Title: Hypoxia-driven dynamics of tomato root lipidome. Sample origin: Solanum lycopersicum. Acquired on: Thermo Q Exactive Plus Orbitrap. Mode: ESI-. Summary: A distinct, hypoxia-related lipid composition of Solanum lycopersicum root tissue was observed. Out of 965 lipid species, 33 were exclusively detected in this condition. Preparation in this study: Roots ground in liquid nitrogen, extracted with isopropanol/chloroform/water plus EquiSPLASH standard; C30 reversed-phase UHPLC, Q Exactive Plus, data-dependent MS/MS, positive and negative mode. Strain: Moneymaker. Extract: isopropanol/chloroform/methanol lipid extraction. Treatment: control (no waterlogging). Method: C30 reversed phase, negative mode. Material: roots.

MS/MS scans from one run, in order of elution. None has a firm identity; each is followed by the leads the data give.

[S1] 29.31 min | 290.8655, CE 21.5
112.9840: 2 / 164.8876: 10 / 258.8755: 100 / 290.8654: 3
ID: Reads as inorganic or metal-containing ion. A better scan would help confirm this.

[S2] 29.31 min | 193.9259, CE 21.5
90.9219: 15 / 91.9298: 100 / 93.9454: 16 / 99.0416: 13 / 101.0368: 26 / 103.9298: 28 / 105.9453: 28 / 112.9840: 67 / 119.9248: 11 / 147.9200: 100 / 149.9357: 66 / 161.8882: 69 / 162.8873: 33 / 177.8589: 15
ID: Reads as inorganic or metal-containing ion.

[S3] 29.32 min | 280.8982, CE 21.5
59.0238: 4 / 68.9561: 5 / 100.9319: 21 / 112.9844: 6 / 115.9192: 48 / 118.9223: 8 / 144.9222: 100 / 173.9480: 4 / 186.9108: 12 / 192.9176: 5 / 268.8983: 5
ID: Reads as inorganic or metal-containing ion.

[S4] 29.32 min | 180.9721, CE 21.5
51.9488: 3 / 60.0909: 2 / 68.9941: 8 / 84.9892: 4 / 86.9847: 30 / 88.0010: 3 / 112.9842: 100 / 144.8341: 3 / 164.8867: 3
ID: Reads as inorganic or metal-containing ion.

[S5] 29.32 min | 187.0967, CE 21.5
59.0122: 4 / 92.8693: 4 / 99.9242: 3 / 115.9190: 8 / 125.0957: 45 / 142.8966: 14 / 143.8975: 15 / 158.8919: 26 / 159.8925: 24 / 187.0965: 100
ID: Reads as inorganic or metal-containing ion. A better scan would help confirm this.

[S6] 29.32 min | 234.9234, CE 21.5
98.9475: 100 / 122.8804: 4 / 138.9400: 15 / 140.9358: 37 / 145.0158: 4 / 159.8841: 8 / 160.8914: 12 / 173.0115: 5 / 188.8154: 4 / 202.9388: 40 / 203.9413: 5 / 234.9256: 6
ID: Reads as inorganic or metal-containing ion.

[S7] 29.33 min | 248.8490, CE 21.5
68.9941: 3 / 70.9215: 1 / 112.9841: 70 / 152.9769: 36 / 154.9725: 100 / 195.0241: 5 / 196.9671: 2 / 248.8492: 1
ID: Reads as inorganic or metal-containing ion. The spectrum may be mixed.

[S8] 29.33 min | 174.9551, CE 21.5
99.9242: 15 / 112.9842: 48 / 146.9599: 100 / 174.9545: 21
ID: Reads as inorganic or metal-containing ion. A better scan would help confirm this. The spectrum may be mixed.

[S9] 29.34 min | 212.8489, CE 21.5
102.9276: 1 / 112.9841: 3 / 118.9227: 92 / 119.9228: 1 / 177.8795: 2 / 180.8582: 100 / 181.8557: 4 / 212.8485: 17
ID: Reads as inorganic or metal-containing ion. The spectrum may be mixed.

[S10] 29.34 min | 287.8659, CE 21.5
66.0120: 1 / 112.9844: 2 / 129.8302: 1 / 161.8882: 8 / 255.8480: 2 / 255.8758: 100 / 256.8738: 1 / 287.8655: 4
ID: Reads as inorganic or metal-containing ion. A better scan would help confirm this.

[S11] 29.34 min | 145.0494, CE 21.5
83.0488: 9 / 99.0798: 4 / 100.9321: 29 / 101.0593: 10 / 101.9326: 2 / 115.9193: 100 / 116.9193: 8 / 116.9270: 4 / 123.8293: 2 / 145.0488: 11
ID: Reads as inorganic or metal-containing ion. The spectrum may be mixed.

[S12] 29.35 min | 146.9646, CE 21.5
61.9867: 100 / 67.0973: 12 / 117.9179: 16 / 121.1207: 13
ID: Reads as inorganic or metal-containing ion. A better scan would help confirm this.

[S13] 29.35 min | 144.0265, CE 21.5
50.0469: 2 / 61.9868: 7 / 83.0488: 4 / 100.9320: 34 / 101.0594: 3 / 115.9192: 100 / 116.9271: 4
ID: Reads as inorganic or metal-containing ion.

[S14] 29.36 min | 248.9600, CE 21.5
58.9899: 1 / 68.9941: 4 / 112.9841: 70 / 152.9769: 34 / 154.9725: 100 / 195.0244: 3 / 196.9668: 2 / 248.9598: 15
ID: Reads as inorganic or metal-containing ion.

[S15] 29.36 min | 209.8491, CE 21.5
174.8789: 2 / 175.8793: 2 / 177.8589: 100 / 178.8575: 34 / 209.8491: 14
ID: Reads as inorganic or metal-containing ion.

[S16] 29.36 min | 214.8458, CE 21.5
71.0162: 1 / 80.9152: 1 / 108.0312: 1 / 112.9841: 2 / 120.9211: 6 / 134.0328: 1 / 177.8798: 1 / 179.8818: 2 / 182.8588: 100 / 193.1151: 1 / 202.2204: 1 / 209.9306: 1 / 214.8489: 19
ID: Reads as inorganic or metal-containing ion. A better scan would help confirm this. The spectrum may be mixed.

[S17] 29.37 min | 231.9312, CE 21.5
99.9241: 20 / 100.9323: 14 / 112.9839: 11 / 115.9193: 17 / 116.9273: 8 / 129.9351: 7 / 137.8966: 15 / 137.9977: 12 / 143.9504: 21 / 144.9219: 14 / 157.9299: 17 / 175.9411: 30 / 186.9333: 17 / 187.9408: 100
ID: Reads as inorganic or metal-containing ion.

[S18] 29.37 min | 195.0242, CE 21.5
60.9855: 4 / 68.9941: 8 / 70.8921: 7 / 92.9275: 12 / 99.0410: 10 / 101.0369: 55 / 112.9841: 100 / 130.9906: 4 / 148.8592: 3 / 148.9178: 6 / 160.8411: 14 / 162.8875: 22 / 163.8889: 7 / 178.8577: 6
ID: Reads as inorganic or metal-containing ion. The spectrum may be mixed.

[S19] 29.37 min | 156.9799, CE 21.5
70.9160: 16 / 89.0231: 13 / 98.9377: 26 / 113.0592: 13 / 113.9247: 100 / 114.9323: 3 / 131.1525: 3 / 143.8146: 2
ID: Reads as inorganic or metal-containing ion.

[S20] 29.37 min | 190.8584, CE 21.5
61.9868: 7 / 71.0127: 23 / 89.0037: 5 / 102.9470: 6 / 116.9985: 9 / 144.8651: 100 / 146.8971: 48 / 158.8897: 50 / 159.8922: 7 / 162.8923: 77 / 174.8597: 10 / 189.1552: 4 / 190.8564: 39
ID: Reads as inorganic or metal-containing ion. The spectrum may be mixed.

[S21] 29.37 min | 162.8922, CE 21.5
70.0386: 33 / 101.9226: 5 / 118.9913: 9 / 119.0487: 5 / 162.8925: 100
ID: Reads as inorganic or metal-containing ion. A better scan would help confirm this.

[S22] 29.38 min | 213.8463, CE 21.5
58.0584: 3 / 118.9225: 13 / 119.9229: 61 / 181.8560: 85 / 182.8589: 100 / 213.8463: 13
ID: Reads as inorganic or metal-containing ion. The spectrum may be mixed.

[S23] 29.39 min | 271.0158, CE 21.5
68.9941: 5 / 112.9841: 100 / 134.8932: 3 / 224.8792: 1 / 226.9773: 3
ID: Reads as inorganic or metal-containing ion.

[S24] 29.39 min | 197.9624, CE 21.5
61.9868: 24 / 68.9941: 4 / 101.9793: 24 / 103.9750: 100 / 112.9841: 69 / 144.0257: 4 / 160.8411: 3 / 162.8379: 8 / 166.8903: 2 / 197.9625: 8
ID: Reads as inorganic or metal-containing ion.

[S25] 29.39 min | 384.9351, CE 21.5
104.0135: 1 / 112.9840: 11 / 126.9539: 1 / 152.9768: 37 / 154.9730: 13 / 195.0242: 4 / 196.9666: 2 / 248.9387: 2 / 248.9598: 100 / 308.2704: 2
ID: Reads as inorganic or metal-containing ion.

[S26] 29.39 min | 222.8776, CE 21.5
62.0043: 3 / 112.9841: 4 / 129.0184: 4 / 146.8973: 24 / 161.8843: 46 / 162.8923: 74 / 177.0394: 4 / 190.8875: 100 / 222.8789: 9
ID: Reads as inorganic or metal-containing ion.

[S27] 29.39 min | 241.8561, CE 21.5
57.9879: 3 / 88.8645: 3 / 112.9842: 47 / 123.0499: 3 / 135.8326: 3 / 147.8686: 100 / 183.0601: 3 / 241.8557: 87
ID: Reads as inorganic or metal-containing ion. A better scan would help confirm this.

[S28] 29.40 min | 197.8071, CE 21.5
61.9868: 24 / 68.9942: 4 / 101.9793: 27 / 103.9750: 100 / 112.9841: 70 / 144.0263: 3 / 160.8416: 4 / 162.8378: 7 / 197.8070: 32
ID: Reads as inorganic or metal-containing ion. The spectrum may be mixed.

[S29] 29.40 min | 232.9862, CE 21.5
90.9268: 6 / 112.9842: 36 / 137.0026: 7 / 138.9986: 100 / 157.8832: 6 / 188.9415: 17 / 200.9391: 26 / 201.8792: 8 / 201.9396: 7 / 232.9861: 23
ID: Reads as inorganic or metal-containing ion. A better scan would help confirm this. The spectrum may be mixed.
